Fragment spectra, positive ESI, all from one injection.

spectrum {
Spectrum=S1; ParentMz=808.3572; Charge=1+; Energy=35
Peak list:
- 111.0154(258)
- 128.0710(609) C6H10NO2+
- 173.0928(999) C7H13N2O3+
- 239.1043(273)
- 271.7029(214)
- 302.1361(274) C12H20N3O6+
- 410.8268(195)
- 516.2302(295) C20H38NO14+
- 521.8585(216)
- 525.8580(205)
- 605.2816(334) C24H41N6O12+
- 620.4005(207)
}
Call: Likely formula C32H53N7O17 ([M+H]+, ion C32H54N7O17+). This scan alone may not settle the call. Eluted at 278 s.
Structure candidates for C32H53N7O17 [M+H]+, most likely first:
CC(=O)NC1C(O)OC(CO)C(O)C1OC(C)C(=O)NC(C)C(=O)NC(CCC(=O)NC(CCCC(N)C(=O)O)C(=O)NC(C)C(=O)NC(C)C(=O)O)C(=O)O, p=0.28
not listed, p=0.72

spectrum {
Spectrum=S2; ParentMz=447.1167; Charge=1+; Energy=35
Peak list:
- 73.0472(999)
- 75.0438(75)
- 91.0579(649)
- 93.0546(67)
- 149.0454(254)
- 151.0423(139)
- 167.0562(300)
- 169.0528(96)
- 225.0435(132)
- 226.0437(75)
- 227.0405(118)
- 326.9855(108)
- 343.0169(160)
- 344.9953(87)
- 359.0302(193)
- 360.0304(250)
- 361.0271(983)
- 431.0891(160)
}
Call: Small ions: 149.0454 C5H9O5+, 93.0546 C3H9O3+. No confident formula. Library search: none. Eluted at 292 s.

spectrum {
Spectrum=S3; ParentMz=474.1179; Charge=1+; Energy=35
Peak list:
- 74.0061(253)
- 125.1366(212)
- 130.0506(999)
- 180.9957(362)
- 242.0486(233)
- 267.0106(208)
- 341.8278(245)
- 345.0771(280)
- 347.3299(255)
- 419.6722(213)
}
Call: Neutral losses: C5H7NO3 to 345.0771. Small ions: 130.0506 C5H8NO3+. Candidate ion formulas, none certain: C18H24N3O10S+ 0.34. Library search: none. Eluted at 294 s.

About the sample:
Sample origin: Vibrio cholerae
Mass spectrometer: Thermo Fusion Orbitrap
Run details: material: bacterial cells; strain: N16961 background; method: rp pos; sample source: Bacterial origin; factor: mutanat
Title: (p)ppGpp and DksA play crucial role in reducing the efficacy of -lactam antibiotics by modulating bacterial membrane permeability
